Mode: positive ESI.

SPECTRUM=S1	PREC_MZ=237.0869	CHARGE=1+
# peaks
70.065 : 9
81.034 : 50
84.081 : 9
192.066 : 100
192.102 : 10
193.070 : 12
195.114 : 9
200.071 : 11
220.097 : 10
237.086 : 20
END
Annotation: Ion C11H13N2O4+, likely [M+H]+ of C11H12N2O4; structure open. Retention 0.5 min.
Peaks:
  70.065 C4H8N+
  81.034 C5H5O+
  84.081 C5H10N+
  192.066 C10H10NO3+
  237.086 precursor

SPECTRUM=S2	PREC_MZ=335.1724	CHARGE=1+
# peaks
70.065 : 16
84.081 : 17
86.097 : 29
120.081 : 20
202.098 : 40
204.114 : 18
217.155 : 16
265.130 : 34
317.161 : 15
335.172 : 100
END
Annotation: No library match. Tentative formulas, best first: C16H23N4O4+ 0.69. Top candidate: [M+H]+ of C16H22N4O4. If C16H23N4O4+: peaks explained: 317.161 C16H21N4O3+, 265.130 C12H17N4O3+, 204.114 C11H14N3O+, 202.098 C11H12N3O+, 120.081 C8H10N+, 86.097 C5H12N+, 84.081 C5H10N+, 70.065 C4H8N+. Precursor loses H2O to 317.161. Retention 2.2 min.

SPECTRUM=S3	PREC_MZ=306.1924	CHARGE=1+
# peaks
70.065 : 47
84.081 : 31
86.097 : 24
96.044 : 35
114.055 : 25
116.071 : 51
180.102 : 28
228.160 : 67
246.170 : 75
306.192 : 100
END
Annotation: Ion formula probably C14H28NO6+. A better scan would help confirm this. Retention 2.2 min.
Peaks:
  70.065 C4H8N+
  84.081 C5H10N+
  86.097 C5H12N+
  96.044 C5H6NO+
  114.055 C5H8NO2+
  116.071 C5H10NO2+
  228.160 C12H22NO3+
  246.170 C12H24NO4+
  306.192 precursor

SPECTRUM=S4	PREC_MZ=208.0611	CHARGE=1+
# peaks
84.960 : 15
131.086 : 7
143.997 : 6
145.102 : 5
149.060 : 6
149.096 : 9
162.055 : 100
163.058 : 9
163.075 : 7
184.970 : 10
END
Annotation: Ion C10H10NO4+, likely [M+H]+ of C10H9NO4; structure open. A better scan would help confirm this. Retention 2.3 min.
Peaks:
  149.060 C9H9O2+
  162.055 C9H8NO2+

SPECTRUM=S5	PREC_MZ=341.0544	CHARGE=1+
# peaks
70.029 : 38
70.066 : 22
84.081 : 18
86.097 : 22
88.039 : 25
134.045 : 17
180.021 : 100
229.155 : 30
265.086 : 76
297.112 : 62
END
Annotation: Ion C14H14ClN2O6+, likely [M+H]+ of C14H13ClN2O6; structure open. Class: Carboxylic acids and derivatives. A better scan would help confirm this. Retention 2.5 min.
Ranked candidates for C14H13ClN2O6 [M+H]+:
  O=C(O)CC(NC(=O)Cc1cc2c(cc1Cl)NC(=O)C2)C(=O)O (in silico): 0.13
  something else: 0.87
Peaks:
  70.029 C3H4NO+
  70.066 C4H8N+
  84.081 C5H10N+
  88.039 C3H6NO2+
  134.045 C4H8NO4+
  180.021 C9H7ClNO+

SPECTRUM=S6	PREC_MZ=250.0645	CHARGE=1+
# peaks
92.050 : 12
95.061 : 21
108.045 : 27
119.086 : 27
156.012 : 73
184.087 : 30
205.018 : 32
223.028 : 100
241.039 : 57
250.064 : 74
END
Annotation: The ion is C11H12N3O2S+. Class: Benzene and substituted derivatives. Retention 2.7 min.
Peaks:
  92.050 C6H6N+
  95.061 C5H7N2+
  108.045 C6H6NO+
  119.086 C9H11+
  156.012 C6H6NO2S+
  184.087 C11H10N3+
  250.064 precursor

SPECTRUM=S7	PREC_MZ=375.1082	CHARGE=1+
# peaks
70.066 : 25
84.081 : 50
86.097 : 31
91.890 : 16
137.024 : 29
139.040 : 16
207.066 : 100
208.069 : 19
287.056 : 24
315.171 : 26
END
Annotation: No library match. No formula scored well. Fragments with one fitting formula: 139.040 C7H7O3+, 86.097 C5H12N+, 84.081 C5H10N+, 70.066 C4H8N+. Possible markers: 86.097 (leucine or isoleucine immonium), 84.081 (lysine or pipecolate immonium), 70.066 (proline immonium). Retention 2.7 min.

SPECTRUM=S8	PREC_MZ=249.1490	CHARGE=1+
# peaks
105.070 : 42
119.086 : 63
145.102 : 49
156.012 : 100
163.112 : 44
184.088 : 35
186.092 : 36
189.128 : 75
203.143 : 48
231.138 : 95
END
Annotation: The ion is C15H21O3+. Retention 2.8 min.
Peaks:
  105.070 C8H9+
  119.086 C9H11+
  145.102 C11H13+
  163.112 C11H15O+
  184.088 C13H12O+•
  189.128 C13H17O+
  203.143 C14H19O+
  231.138 C15H19O2+

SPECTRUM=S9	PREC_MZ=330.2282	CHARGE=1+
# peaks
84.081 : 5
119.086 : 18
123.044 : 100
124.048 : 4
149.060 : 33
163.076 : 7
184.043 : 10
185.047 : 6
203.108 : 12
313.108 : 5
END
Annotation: Ion formula probably C17H32NO5+. Retention 2.9 min.
Peaks:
  84.081 C5H10N+
  119.086 C9H11+
  123.044 C7H7O2+
  149.060 C9H9O2+
  163.076 C10H11O2+

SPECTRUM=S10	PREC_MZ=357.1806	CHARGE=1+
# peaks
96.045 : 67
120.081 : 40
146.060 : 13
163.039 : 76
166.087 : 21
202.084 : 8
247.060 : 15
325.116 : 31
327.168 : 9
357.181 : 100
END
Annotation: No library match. Tentative formulas, best first: C20H25N2O4+ 0.15. Fragments with one fitting formula: 166.087 C9H12NO2+, 120.081 C8H10N+, 96.045 C5H6NO+. Possible markers: 120.081 (phenylalanine immonium). Retention 3.3 min.

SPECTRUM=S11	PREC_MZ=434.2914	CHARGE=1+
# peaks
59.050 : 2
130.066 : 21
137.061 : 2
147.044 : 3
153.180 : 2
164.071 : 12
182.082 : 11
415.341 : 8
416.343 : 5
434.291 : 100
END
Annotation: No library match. Tentative formulas, best first: C25H40NO5+ 0.43. Fragments with one fitting formula: 130.066 C9H8N+, 59.050 C3H7O+. Possible markers: 130.066 (indole methylene). Retention 3.6 min.

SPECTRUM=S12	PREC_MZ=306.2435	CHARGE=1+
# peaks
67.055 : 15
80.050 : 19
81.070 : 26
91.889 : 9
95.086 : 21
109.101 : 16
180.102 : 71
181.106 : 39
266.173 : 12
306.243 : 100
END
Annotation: Ion formula probably C19H32NO2+. Retention 3.8 min.
Peaks:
  67.055 C5H7+
  80.050 C5H6N+
  81.070 C6H9+
  95.086 C7H11+
  109.101 C8H13+
  180.102 C10H14NO2+
  306.243 precursor

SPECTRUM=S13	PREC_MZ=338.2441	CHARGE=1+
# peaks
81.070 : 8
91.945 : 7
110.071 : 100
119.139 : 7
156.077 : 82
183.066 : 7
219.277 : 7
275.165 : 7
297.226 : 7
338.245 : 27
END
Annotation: [M+H]+ of C18H31N3O3; probably 2-(dodecanoylamino)-3-(1H-imidazol-5-yl)propanoic acid, CCCCCCCCCCCC(=O)NC(Cc1cnc[nH]1)C(=O)O or a near isomer. Class: Carboxylic acids and derivatives. Retention 4.0 min.
Ranked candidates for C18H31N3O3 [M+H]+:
  2-(dodecanoylamino)-3-(1H-imidazol-5-yl)propanoic acid, CCCCCCCCCCCC(=O)NC(Cc1cnc[nH]1)C(=O)O: 0.31
  something else: 0.69
Peaks:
  81.070 C6H9+
  110.071 C5H8N3+
  156.077 C6H10N3O2+
  338.245 precursor

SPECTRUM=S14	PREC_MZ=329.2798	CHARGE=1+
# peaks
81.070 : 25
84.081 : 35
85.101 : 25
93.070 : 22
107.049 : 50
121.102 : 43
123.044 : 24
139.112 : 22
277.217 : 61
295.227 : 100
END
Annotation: Ion formula probably C18H37N2O3+. A better scan would help confirm this. Retention 4.1 min.
Ranked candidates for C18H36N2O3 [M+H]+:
  Lys-C12:0, CCCCCCCCCCCC(=O)NC(CCCCN)C(=O)O: 0.20
  Lauroyl Lysine, CCCCCCCCCCCC(=O)NCCCCC(N)C(=O)O: 0.04
  something else: 0.76
Peaks:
  81.070 C6H9+
  84.081 C5H10N+
  85.101 C6H13+
  93.070 C7H9+
  107.049 C7H7O+
  121.102 C9H13+
  123.044 C7H7O2+
  139.112 C9H15O+

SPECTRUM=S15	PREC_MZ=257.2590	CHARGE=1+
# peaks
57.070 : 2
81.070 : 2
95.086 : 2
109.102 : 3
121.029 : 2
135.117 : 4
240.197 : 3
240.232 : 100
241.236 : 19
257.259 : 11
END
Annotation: A weak lead: FA 11:0 amide of putrescine, C15H32N2O, [M+H]+. Retention 4.1 min.
Peaks:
  135.117 C10H15+
  240.232 C15H30NO+
  257.259 precursor

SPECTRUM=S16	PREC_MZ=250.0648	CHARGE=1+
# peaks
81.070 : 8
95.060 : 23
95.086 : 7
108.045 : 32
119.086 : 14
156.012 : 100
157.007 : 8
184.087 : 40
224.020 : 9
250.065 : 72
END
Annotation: [M+H]+ of C11H11N3O2S, probably Sulfapyridine, Nc1ccc(S(=O)(=O)Nc2ccccn2)cc1. Class: Benzene and substituted derivatives. Retention 4.3 min.
Ranked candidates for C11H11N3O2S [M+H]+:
  Sulfapyridine, Nc1ccc(S(=O)(=O)Nc2ccccn2)cc1: 0.70
  something else: 0.30
Peaks:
  81.070 C6H9+
  95.060 C5H7N2+ (piece *Nc1ccccn1)
  108.045 C6H6NO+
  119.086 C9H11+
  156.012 C6H6NO2S+ (piece *S(=O)(=O)c1ccc(N)cc1)
  157.007 C5H5N2O2S+ (piece *S(=O)(=O)Nc1ccccn1)
  184.087 C11H10N3+
  250.065 precursor

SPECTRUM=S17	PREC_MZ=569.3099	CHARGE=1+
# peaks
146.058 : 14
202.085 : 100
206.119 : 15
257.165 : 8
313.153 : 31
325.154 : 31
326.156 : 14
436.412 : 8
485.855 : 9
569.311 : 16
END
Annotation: Ion formula probably C32H42N4NaO4+. Retention 4.3 min.
Peaks:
  146.058 C7H9NNaO+
  202.085 C10H13NNaO2+
  206.119 C12H16NO2+
  257.165 C16H21N2O+
  313.153 C16H22N2NaO3+
  325.154 C17H22N2NaO3+
  569.311 precursor

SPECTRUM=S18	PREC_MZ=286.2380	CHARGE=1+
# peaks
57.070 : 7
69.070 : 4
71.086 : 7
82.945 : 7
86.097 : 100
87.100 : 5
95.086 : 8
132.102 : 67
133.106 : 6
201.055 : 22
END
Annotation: Tentatively 2-(decanoylamino)hexanoic acid, CCCCCCCCCC(=O)NC(CCCC)C(=O)O or a related isomer (C16H31NO3, [M+H]+). Class: Carboxylic acids and derivatives. Retention 5.2 min.
Ranked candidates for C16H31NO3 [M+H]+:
  Leu-C10:0, CCCCCCCCCC(=O)NC(CC(C)C)C(=O)O: 0.30
  2-(decanoylamino)hexanoic acid, CCCCCCCCCC(=O)NC(CCCC)C(=O)O: 0.04
  2-(decanoylamino)-3-methylpentanoic acid, CCCCCCCCCC(=O)NC(C(=O)O)C(C)CC (in silico): 0.03
  something else: 0.63
Peaks:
  57.070 C4H9+
  69.070 C5H9+
  71.086 C5H11+
  86.097 C5H12N+
  95.086 C7H11+
  132.102 C6H14NO2+

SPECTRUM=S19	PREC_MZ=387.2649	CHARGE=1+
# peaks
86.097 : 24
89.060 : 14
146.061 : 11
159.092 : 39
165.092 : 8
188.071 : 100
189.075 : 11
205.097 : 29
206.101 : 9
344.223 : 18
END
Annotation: Tentatively N-Lauroyl Tryptophan, CCCCCCCCCCCC(=O)NC(Cc1c[nH]c2ccccc12)C(=O)O or a related isomer (C23H34N2O3, [M+H]+). Class: Carboxylic acids and derivatives. Retention 5.7 min.
Ranked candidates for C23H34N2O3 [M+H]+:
  N-Lauroyl Tryptophan, CCCCCCCCCCCC(=O)NC(Cc1c[nH]c2ccccc12)C(=O)O: 0.54
  something else: 0.46
Peaks:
  86.097 C5H12N+
  146.061 C9H8NO+
  159.092 C10H11N2+
  165.092 C10H13O2+
  188.071 C11H10NO2+
  205.097 C11H13N2O2+
  344.223 C21H30NO3+

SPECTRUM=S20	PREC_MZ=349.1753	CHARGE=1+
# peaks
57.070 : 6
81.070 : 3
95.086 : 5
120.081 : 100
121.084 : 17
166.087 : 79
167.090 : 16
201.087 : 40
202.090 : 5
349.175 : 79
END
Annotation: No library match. No formula scored well. Fragments with one fitting formula: 166.087 C9H12NO2+, 120.081 C8H10N+, 57.070 C4H9+. Possible markers: 120.081 (phenylalanine immonium). Retention 5.8 min.

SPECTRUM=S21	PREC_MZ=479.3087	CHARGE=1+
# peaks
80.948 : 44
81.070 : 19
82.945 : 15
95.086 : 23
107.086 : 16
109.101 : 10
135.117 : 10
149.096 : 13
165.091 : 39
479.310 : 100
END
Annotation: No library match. No formula scored well. Fragments with one fitting formula: 149.096 C10H13O+, 135.117 C10H15+, 109.101 C8H13+, 107.086 C8H11+, 95.086 C7H11+, 81.070 C6H9+. Retention 5.8 min.

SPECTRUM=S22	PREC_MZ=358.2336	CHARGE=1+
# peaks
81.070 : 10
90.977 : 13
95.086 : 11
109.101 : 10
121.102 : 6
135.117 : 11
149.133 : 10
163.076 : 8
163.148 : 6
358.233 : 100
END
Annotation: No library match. No formula scored well. Fragments with one fitting formula: 163.148 C12H19+, 149.133 C11H17+, 135.117 C10H15+, 121.102 C9H13+, 109.101 C8H13+, 95.086 C7H11+, 81.070 C6H9+. Retention 5.8 min.

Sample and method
Organism or sample type: Homo sapiens
Acquired on: Q Exactive
Preparation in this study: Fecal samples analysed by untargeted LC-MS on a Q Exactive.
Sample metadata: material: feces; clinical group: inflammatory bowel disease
Project: IBD Stool Samples Metabolomics
Repository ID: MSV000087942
